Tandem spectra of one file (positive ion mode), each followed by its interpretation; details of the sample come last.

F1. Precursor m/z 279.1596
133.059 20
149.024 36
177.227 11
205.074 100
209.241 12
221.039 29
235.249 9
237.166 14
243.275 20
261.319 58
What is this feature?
Likely formula C16H22O4 ([M+H]+, ion C16H23O4+). Some main peaks are unassigned, so the spectrum may be mixed. Retention time: 3.3 min.

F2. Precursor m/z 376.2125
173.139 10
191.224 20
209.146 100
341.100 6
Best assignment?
Composition C21H30NO5+; not identified further. This scan alone may not settle the call. Some main peaks are unassigned, so the spectrum may be mixed. Retention time: 3.3 min.

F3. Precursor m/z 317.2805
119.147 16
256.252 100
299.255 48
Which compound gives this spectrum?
Likely formula C17H36N2O3 ([M+H]+, ion C17H37N2O3+). This scan alone may not settle the call. Retention time: 3.4 min.
Ranked candidates for C17H36N2O3 [M+H]+: 0.06 O=C(CCCCCCCCCCCO)NCCCNCCO (in silico); 0.06 CCCCCCCCCC(O)CC(=O)NCCCNCCO (in silico); 0.88 none of these

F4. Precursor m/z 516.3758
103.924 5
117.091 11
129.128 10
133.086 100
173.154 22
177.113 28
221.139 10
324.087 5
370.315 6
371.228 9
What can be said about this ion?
[M+NH4]+ of C24H50O10; best candidate, uncertain: CCCCCCOCCOCCOCCOCCOCCOCCOCCOCCOCCO. Retention time: 3.4 min.
Ranked candidates for C24H50O10 [M+NH4]+: 0.60 CCCCCCOCCOCCOCCOCCOCCOCCOCCOCCOCCO; 0.03 CCC(C)CCOCCOCCOCCOCCOCCOCCOCCOCCOCCO (in silico); 0.37 none of these
Annotated peaks: 117.091 = C6H13O2+; 129.128 = C8H17O+; 133.086 = C6H13O3+; 173.154 = C10H21O2+; 177.113 = C8H17O4+; 221.139 = C10H21O5+; 371.228 = C16H35O9+ (C8H19NO lost)

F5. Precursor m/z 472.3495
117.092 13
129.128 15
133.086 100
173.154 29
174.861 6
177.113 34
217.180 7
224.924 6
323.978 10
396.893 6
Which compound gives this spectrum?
[M+NH4]+ of C22H46O9; best candidate, uncertain: CCCCCCOCCOCCOCCOCCOCCOCCOCCOCCO. Class: Organooxygen compounds. Retention time: 3.5 min.
Ranked candidates for C22H46O9 [M+NH4]+: 0.62 CCCCCCOCCOCCOCCOCCOCCOCCOCCOCCO; 0.08 CCC(C)CCOCCOCCOCCOCCOCCOCCOCCOCCO; 0.30 none of these
Annotated peaks: 117.092 = C6H13O2+; 129.128 = C8H17O+; 133.086 = C6H13O3+; 173.154 = C10H21O2+; 177.113 = C8H17O4+; 217.180 = C12H25O3+

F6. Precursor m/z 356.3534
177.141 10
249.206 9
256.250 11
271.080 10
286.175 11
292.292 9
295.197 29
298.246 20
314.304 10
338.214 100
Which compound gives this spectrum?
Tentative composition C22H46NO2+. Some main peaks are unassigned, so the spectrum may be mixed. Retention time: 3.5 min.

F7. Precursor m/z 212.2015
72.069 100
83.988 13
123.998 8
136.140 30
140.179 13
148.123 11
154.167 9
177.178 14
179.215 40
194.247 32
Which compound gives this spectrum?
Tentative composition C13H26NO+. This scan alone may not settle the call. Some main peaks are unassigned, so the spectrum may be mixed. Retention time: 3.5 min.

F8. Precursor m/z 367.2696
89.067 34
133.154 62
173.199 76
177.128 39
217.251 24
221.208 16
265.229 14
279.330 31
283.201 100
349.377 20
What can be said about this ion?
Composition C18H39O7+; not identified further. This scan alone may not settle the call. Some main peaks are unassigned, so the spectrum may be mixed. Retention time: 3.6 min.

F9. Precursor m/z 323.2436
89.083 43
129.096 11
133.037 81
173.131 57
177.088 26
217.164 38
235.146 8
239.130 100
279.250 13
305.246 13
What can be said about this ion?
Composition C16H35O6+; not identified further. This scan alone may not settle the call. Some main peaks are unassigned, so the spectrum may be mixed. Retention time: 3.7 min.

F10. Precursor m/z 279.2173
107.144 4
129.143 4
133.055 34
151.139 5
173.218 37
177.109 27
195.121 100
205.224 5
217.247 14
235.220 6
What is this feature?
Tentative composition C14H31O5+. This scan alone may not settle the call. Some main peaks are unassigned, so the spectrum may be mixed. Retention time: 3.7 min.

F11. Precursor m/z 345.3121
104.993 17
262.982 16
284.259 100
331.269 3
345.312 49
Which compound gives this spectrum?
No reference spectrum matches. Candidate ion formulas, none certain: C19H41N2O3+ (score 0.09, explains 35%). Retention time: 3.7 min.

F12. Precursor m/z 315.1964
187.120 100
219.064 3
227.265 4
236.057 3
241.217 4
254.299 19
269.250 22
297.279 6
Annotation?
Tentative composition C20H27O3+. This scan alone may not settle the call. Some main peaks are unassigned, so the spectrum may be mixed. Retention time: 3.8 min.

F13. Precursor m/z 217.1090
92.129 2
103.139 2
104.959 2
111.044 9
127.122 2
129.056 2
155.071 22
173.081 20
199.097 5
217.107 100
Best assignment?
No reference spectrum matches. No formula scored well. Mass differences fit H2O to 199.097. Small ions: 173.081 C8H13O4+, 155.071 C8H11O3+, 111.044 C6H7O2+. Retention time: 3.8 min.

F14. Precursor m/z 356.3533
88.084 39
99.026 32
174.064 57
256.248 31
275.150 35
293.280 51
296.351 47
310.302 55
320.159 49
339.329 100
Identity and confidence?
Tentative composition C22H46NO2+. Some main peaks are unassigned, so the spectrum may be mixed. Retention time: 3.8 min.

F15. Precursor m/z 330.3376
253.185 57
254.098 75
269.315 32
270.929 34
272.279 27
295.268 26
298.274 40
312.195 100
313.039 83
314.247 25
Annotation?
Tentative composition C20H44NO2+. Some main peaks are unassigned, so the spectrum may be mixed. Retention time: 3.8 min.

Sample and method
Sample origin: Homo sapiens
Mass spectrometer: LTQ Orbitrap Velos
Preparation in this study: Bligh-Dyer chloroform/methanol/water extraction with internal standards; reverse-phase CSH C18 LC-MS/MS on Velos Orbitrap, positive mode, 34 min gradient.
Material: cells
Treatment: viral protein orf8 plasmid
Strain: HEK293T
Time: 48 h
Study: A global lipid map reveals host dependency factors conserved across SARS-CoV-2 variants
